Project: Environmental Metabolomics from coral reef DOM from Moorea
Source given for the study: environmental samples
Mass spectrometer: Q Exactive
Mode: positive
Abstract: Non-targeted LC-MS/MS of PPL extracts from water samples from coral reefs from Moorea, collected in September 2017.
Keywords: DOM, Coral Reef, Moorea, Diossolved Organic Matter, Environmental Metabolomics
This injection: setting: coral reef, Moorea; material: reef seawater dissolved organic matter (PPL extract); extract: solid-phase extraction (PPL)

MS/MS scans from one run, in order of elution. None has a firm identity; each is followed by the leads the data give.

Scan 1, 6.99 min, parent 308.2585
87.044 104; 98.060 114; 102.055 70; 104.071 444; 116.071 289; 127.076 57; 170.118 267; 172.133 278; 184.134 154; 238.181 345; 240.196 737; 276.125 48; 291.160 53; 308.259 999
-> Small ions: 172.133 C9H18NO2+, 170.118 C9H16NO2+, 127.076 C7H11O2+, 116.071 C5H10NO2+, 104.071 C4H10NO2+, 102.055 C4H8NO2+, 98.060 C5H8NO+, 87.044 C4H7O2+. No confident formula. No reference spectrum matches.

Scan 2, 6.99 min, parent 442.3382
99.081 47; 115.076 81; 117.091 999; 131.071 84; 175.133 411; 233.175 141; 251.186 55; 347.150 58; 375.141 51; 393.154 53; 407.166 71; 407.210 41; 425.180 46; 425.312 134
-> Small ions: 131.071 C6H11O3+, 117.091 C6H13O2+, 115.076 C6H11O2+. No confident formula. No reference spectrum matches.

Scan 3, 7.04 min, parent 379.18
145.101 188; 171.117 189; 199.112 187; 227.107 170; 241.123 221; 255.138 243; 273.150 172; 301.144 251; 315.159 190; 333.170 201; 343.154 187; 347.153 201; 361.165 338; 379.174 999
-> Likely calcium adduct ion: CaC16H34NO4Cl+. (p = 0.55)

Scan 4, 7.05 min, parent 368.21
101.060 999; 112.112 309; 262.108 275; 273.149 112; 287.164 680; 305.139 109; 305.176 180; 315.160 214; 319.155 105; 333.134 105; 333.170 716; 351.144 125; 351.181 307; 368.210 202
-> Small ions: 112.112 C7H14N+, 101.060 C5H9O2+. No confident formula. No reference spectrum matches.

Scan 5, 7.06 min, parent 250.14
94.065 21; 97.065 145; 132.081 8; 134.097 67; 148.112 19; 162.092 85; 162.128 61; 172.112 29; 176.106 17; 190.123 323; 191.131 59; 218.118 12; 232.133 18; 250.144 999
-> Small ions: 97.065 C6H9O+, 94.065 C6H8N+. No confident formula. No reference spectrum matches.

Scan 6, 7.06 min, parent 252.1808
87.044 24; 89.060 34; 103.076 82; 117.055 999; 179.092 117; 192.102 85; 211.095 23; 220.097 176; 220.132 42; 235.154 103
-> Small ions: 103.076 C5H11O2+. No confident formula. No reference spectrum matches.

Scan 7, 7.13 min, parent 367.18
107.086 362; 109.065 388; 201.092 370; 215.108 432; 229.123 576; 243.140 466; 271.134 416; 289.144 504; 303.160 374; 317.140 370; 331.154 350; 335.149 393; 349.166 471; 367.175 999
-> Likely calcium adduct ion: CaC18H31O5+. (p = 0.52)

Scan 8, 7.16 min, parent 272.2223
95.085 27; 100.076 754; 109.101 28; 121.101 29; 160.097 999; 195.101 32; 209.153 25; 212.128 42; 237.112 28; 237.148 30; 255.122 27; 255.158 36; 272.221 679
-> Small ions: 160.097 C7H14NO3+, 100.076 C5H10NO+. No confident formula. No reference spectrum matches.

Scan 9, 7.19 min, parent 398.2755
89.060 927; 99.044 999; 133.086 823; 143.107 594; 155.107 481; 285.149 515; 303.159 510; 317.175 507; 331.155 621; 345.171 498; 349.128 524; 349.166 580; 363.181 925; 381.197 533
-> Small ions: 155.107 C9H15O2+, 143.107 C8H15O2+, 133.086 C6H13O3+, 99.044 C5H7O2+, 89.060 C4H9O2+. No confident formula. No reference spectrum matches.

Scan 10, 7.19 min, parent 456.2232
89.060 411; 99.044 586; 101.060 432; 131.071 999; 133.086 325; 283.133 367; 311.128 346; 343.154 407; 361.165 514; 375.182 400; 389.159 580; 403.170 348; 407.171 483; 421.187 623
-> Small ions: 133.086 C6H13O3+, 131.071 C6H11O3+, 101.060 C5H9O2+, 99.044 C5H7O2+, 89.060 C4H9O2+. No confident formula. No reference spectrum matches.

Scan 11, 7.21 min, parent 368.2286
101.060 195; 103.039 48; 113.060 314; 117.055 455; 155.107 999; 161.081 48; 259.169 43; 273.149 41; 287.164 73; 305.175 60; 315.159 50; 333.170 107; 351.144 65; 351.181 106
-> Small ions: 155.107 C9H15O2+, 117.055 C5H9O3+, 113.060 C6H9O2+, 101.060 C5H9O2+. No confident formula. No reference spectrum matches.

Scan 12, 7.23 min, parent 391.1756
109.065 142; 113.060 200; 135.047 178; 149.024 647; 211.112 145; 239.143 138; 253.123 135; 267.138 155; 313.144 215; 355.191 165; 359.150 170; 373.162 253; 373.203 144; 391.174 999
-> Small ions: 113.060 C6H9O2+, 109.065 C7H9O+. No confident formula. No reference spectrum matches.

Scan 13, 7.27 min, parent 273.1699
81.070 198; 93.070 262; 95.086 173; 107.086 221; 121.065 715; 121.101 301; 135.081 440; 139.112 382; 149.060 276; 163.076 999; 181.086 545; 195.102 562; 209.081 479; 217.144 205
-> Small ions: 139.112 C9H15O+, 121.101 C9H13+, 107.086 C8H11+, 95.086 C7H11+, 93.070 C7H9+, 81.070 C6H9+. No confident formula. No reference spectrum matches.

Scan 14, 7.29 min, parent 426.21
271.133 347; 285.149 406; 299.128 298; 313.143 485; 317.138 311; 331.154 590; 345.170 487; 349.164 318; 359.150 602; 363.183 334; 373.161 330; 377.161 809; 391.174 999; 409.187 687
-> No confident formula. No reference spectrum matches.

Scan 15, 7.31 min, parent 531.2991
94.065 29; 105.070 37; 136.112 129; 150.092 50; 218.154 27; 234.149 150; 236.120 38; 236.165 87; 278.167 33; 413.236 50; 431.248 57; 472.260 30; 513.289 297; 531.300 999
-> Small ions: 150.092 C9H12NO+, 136.112 C9H14N+, 105.070 C8H9+, 94.065 C6H8N+. No confident formula. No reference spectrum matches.

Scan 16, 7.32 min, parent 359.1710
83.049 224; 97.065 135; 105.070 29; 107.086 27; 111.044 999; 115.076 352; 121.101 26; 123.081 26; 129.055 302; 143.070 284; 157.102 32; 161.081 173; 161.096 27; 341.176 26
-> Small ions: 161.081 C7H13O4+, 143.070 C7H11O3+, 129.055 C6H9O3+, 115.076 C6H11O2+, 111.044 C6H7O2+, 97.065 C6H9O+, 83.049 C5H7O+. No confident formula. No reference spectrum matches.

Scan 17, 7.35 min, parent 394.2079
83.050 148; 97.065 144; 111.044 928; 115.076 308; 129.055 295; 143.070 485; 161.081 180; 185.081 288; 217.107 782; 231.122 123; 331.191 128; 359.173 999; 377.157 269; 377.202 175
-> Small ions: 161.081 C7H13O4+, 143.070 C7H11O3+, 129.055 C6H9O3+, 115.076 C6H11O2+, 111.044 C6H7O2+, 97.065 C6H9O+, 83.050 C5H7O+. No confident formula. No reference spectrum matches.

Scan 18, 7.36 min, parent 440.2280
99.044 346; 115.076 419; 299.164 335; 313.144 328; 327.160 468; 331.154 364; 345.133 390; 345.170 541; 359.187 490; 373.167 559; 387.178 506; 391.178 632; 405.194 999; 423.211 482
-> Small ions: 115.076 C6H11O2+, 99.044 C5H7O2+. No confident formula. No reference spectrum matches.

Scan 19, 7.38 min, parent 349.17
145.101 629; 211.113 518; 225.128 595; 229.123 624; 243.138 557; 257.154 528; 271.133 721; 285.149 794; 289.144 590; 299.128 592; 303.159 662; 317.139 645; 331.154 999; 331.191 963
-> Likely calcium adduct ion: CaC15H32NO3Cl+. (p = 0.51)

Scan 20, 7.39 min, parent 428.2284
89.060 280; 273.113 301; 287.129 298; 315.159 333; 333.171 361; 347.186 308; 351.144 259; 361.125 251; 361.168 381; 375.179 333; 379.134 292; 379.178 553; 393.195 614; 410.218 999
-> Small ions: 89.060 C4H9O2+. No confident formula. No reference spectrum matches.

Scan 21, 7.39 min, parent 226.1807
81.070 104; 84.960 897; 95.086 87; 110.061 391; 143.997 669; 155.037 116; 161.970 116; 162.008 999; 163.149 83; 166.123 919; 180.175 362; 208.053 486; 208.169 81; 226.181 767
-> Small ions: 166.123 C10H16NO+, 163.149 C12H19+, 110.061 C6H8NO+, 95.086 C7H11+, 81.070 C6H9+. No confident formula. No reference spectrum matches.

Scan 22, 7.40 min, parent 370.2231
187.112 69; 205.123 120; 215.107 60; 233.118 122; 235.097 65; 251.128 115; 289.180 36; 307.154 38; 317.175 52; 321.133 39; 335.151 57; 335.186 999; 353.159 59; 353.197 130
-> No confident formula. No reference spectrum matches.

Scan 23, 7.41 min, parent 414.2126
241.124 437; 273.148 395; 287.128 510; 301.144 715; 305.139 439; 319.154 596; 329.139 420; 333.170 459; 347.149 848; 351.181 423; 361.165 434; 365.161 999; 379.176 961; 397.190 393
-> No confident formula. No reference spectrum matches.

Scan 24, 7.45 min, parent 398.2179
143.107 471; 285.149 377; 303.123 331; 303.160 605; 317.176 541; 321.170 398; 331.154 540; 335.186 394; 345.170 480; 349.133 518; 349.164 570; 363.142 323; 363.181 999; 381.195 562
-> Small ions: 143.107 C8H15O2+. No confident formula. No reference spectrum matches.

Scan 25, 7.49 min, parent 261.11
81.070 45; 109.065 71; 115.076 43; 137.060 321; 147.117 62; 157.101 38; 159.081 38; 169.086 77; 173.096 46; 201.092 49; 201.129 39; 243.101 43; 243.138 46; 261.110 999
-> Small ions: 147.117 C11H15+, 137.060 C8H9O2+, 115.076 C6H11O2+, 109.065 C7H9O+, 81.070 C6H9+. No confident formula. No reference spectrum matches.

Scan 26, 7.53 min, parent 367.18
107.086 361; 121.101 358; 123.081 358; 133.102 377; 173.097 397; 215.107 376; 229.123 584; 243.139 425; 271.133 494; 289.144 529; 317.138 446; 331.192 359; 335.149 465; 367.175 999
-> Likely calcium adduct ion: CaC18H31O5+. (p = 0.52)

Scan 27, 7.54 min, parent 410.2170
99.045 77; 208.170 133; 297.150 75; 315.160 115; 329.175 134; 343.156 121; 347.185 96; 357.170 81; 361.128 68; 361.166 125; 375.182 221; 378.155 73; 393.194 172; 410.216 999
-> Small ions: 99.045 C5H7O2+. No confident formula. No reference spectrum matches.

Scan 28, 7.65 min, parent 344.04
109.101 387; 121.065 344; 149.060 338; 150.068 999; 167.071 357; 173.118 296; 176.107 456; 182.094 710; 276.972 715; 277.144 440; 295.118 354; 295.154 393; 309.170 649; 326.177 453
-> Small ions: 121.065 C8H9O+, 109.101 C8H13+. No confident formula. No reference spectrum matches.

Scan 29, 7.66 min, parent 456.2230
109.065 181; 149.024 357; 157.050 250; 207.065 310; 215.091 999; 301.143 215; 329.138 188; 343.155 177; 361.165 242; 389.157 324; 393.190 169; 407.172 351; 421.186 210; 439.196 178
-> Small ions: 157.050 C7H9O4+, 109.065 C7H9O+. No confident formula. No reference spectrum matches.
